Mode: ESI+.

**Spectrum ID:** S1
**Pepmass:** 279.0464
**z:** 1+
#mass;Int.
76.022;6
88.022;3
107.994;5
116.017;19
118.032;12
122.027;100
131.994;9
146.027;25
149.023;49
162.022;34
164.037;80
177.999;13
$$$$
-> No confident match or formula. RT = 172 s

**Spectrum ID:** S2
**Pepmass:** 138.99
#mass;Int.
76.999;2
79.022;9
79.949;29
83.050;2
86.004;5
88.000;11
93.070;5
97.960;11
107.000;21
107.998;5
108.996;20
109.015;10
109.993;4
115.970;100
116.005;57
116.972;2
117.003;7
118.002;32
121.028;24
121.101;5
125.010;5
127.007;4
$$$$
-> Not annotated. RT = 173 s

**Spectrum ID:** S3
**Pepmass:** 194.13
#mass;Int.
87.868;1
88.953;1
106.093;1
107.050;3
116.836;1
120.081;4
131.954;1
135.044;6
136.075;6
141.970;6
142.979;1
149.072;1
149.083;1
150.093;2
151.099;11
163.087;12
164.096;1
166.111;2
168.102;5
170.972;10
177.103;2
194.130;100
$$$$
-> Small ions: 120.081 C8H10N+. Possible markers: 120.081 (phenylalanine immonium). RT = 180 s

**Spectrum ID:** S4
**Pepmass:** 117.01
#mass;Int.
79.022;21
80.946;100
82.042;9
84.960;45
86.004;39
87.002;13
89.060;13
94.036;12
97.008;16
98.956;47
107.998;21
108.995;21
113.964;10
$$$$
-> Reads as inorganic or metal-containing ion. (p = 0.80). RT = 182 s

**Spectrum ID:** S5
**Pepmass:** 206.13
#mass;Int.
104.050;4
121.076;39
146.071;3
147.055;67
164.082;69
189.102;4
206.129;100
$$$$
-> Small ions: 121.076 C7H9N2+, 104.050 C7H6N+. RT = 186 s

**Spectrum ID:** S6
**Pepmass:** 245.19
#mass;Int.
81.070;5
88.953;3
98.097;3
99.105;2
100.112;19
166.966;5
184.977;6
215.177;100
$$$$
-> Small ions: 81.070 C6H9+. RT = 189 s

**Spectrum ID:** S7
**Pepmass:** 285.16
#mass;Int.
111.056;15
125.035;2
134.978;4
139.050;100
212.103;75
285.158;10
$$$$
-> Small ions: 139.050 C6H7N2O2+, 111.056 C5H7N2O+. RT = 196 s

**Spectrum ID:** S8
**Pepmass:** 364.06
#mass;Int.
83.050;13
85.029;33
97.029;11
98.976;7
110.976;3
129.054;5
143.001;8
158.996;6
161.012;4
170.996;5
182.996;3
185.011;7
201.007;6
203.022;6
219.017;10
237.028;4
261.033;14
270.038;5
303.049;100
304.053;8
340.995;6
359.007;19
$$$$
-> Small ions: 129.054 C6H9O3+, 97.029 C5H5O2+, 85.029 C4H5O2+, 83.050 C5H7O+. RT = 198 s

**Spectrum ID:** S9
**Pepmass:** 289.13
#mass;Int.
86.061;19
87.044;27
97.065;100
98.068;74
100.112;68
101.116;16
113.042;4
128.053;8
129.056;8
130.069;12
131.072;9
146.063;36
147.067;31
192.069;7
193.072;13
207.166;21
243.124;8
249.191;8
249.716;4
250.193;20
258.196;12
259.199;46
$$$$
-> Best ion formula, uncertain: C13H22NO4S+. The selected precursor is its M+1 isotope peak. (p = 0.60). RT = 199 s

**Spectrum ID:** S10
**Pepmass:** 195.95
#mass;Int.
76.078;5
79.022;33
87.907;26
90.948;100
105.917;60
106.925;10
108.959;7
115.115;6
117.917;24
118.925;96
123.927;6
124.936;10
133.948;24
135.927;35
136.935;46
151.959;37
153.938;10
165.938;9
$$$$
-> Reads as inorganic or metal-containing ion. (p = 0.80). RT = 200 s

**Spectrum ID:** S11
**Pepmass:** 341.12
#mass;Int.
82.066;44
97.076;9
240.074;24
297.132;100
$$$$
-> Small ions: 97.076 C5H9N2+, 82.066 C5H8N+. RT = 208 s

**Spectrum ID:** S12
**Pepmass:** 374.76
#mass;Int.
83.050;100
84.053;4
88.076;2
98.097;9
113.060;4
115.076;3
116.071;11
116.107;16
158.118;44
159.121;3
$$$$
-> Small ions: 158.118 C8H16NO2+, 116.107 C6H14NO+, 116.071 C5H10NO2+, 98.097 C6H12N+, 83.050 C5H7O+. RT = 208 s

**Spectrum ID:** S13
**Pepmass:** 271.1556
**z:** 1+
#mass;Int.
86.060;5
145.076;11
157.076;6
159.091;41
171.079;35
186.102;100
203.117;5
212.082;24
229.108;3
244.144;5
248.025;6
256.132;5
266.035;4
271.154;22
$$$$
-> Small ions: 159.091 C10H11N2+, 157.076 C10H9N2+, 145.076 C9H9N2+. Possible markers: 159.091 (tryptophan immonium). RT = 209 s

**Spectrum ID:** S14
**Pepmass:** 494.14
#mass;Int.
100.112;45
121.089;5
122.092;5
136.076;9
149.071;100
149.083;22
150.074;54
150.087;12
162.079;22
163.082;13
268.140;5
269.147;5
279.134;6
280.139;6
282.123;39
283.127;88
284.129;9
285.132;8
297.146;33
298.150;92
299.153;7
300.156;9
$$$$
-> Small ions: 136.076 C8H10NO+, 100.112 C6H14N+. RT = 211 s

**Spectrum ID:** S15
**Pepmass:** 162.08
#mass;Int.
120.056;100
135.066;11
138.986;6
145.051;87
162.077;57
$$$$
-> Unknown. RT = 214 s

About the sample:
Acquired on: Q Exactive
Material: mixture of 137 standard compounds
Dose: 10 uM
Run type: standard
Method: Q Exactive
Project: 137 Standarts QE No Background
